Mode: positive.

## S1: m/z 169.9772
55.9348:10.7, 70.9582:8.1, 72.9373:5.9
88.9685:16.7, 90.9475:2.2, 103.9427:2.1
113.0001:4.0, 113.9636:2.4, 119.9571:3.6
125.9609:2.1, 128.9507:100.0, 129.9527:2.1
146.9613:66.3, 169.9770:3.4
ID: Likely inorganic or metal-containing ion. Estimated probability 0.80. Observed at 7.8 min.

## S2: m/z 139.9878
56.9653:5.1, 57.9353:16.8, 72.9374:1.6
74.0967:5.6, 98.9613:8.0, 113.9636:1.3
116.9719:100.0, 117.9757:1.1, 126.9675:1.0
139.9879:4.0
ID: Likely inorganic or metal-containing ion. A better scan would help confirm this. Estimated probability 0.78. Observed at 7.8 min.

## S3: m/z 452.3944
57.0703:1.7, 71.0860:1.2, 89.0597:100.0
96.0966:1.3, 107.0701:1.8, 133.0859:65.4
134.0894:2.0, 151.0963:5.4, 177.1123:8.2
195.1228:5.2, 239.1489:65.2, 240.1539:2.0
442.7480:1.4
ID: Likely CCCCCCCCCCCCCCOCCOCCOCCOCCOCCO or a close isomer (C24H50O6, [M+NH4]+). Likely class: Organooxygen compounds. Estimated probability 0.75. Observed at 7.8 min.
Peak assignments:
- 239.1489 = C10H23O6+
- 195.1228 = C8H19O5+
- 151.0963 = C6H15O4+
Candidates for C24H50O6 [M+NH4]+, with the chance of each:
- CCCCCCCCCCCCCCOCCOCCOCCOCCOCCO, p=75%
- none of these, p=25%

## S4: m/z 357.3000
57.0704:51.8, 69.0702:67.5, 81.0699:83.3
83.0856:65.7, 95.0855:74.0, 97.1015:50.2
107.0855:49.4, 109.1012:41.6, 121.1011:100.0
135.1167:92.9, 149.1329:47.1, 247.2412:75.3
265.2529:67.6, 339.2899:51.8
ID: A weak lead: MG 18:1, C21H40O4, [M+H]+. Estimated probability 0.51. Observed at 7.8 min.
Peak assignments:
- 339.2899 = C21H39O3+
- 265.2529 = C18H33O+
- 247.2412 = C18H31+
- 149.1329 = C11H17+
- 135.1167 = C10H15+
- 121.1011 = C9H13+
- 109.1012 = C8H13+
- 107.0855 = C8H11+
- 97.1015 = C7H13+
- 95.0855 = C7H11+
- 83.0856 = C6H11+
- 81.0699 = C6H9+
- 69.0702 = C5H9+
- 57.0704 = C4H9+

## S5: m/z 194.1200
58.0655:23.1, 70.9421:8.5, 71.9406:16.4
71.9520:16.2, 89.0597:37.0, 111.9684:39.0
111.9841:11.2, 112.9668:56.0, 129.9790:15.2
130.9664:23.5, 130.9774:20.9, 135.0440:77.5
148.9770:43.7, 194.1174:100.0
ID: C11H16NO2+; most likely C11H15NO2 as [M+H]+. No structure assigned. Some main peaks are unassigned, so the spectrum may be mixed. Observed at 7.8 min.

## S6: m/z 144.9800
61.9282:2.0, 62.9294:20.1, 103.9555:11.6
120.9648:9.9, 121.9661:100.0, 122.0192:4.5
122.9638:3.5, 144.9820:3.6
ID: Likely inorganic or metal-containing ion. Estimated probability 0.80. Observed at 7.8 min.

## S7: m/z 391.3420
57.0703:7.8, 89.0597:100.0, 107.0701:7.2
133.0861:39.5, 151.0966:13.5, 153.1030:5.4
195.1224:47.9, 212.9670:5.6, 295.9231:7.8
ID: Likely 2-[2-[2-(2-tetradecoxyethoxy)ethoxy]ethoxy]ethanol, CCCCCCCCCCCCCCOCCOCCOCCOCCO or a close isomer (C22H46O5, [M+H]+). Likely class: Organooxygen compounds. Estimated probability 0.72. Observed at 7.8 min.
Peak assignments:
- 195.1224 = C8H19O5+
- 151.0966 = C6H15O4+
- 107.0701 = C4H11O3+
- 57.0703 = C4H9+
Candidates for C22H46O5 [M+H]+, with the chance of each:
- 2-[2-[2-(2-tetradecoxyethoxy)ethoxy]ethoxy]ethanol, CCCCCCCCCCCCCCOCCOCCOCCOCCO, p=72%
- none of these, p=28%

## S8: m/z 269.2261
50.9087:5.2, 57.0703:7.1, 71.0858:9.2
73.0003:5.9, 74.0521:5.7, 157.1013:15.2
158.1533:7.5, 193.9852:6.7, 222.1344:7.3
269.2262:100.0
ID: Best ion formula, uncertain: C20H29+. Observed at 7.8 min.

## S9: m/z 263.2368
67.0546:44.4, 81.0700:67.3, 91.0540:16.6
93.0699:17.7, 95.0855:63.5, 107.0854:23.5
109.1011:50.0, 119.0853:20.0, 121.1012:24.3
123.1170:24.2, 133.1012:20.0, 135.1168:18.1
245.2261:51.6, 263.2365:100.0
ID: Ion formula C18H31O+; adduct and structure open. Likely class: Fatty Acyls. Estimated probability 1.00. Observed at 7.8 min.
Peak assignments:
- 263.2365 = C18H31O+ precursor
- 245.2261 = C18H29+
- 135.1168 = C10H15+
- 133.1012 = C10H13+
- 123.1170 = C9H15+
- 121.1012 = C9H13+
- 119.0853 = C9H11+
- 109.1011 = C8H13+
- 107.0854 = C8H11+
- 95.0855 = C7H11+
- 93.0699 = C7H9+
- 91.0540 = C7H7+
- 81.0700 = C6H9+
- 67.0546 = C5H7+

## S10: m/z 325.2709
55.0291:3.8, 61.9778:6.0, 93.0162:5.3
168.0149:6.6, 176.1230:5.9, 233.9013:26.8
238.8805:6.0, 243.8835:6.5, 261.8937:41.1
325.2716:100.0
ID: Best ion formula, uncertain: C18H38NaO3+. This ion alone may not settle the call. Observed at 7.8 min.

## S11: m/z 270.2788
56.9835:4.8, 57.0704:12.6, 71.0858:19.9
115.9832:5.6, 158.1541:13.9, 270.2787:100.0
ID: C17H36NO+; most likely C17H35NO as [M+H]+. No structure assigned. Estimated probability 0.86. Observed at 7.9 min.
Peak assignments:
- 270.2787 = C17H36NO+ precursor
- 158.1541 = C9H20NO+
- 71.0858 = C5H11+
- 57.0704 = C4H9+
Candidates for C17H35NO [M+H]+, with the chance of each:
- N-octylnonanamide, CCCCCCCCNC(=O)CCCCCCCC, p=11%
- 7-methyl-N-octyloctanamide, CCCCCCCCNC(=O)CCCCCC(C)C, p=8%
- none of these, p=81%

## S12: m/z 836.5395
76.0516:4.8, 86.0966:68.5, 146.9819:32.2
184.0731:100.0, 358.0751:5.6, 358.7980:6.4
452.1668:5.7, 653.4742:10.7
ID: Best ion formula, uncertain: C46H79NO10P+. A better scan would help confirm this. Estimated probability 0.56. Observed at 7.9 min.
Peak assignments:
- 653.4742 = C34H70O9P+
- 452.1668 = C18H31NO10P+
- 184.0731 = C5H15NO4P+
- 86.0966 = C5H12N+

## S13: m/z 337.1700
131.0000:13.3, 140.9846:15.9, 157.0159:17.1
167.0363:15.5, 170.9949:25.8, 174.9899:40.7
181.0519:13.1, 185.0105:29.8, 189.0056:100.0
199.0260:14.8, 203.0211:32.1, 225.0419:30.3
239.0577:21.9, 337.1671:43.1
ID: Likely nickel adduct ion: NiC15H35O2S+. Estimated probability 0.66. Observed at 7.9 min.

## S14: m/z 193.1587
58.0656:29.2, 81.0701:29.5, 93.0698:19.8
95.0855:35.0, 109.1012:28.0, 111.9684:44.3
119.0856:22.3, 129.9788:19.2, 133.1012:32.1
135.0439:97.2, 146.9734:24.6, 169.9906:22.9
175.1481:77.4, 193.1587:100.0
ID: C13H21O+; most likely C13H20O as [M+H]+. No structure assigned. Estimated probability 0.79. Observed at 7.9 min.
Peak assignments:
- 193.1587 = C13H21O+ precursor
- 175.1481 = C13H19+
- 133.1012 = C10H13+
- 119.0856 = C9H11+
- 109.1012 = C8H13+
- 95.0855 = C7H11+
- 93.0698 = C7H9+
- 81.0701 = C6H9+

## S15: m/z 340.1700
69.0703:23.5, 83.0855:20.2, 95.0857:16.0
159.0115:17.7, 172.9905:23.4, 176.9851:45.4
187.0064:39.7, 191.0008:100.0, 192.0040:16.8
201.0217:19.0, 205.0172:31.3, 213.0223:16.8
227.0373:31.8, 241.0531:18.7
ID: Small ions: 95.0857 C7H11+, 83.0855 C6H11+, 69.0703 C5H9+. Formula: undetermined. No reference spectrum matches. Observed at 7.9 min.

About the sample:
Organism: Mus musculus
Instrument: Q Exactive
Preparation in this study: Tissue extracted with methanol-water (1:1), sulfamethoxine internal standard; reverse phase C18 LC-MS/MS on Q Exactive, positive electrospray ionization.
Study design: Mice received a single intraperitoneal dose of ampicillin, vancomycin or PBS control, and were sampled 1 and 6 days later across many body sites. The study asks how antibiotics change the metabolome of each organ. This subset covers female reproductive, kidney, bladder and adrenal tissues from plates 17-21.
Sample metadata: sex: female; method: C18 reverse phase, positive ESI, Q Exactive; material: kidney; extract: methanol-water (1:1)
Data set: ABX 3D Mouse Plates 17-21
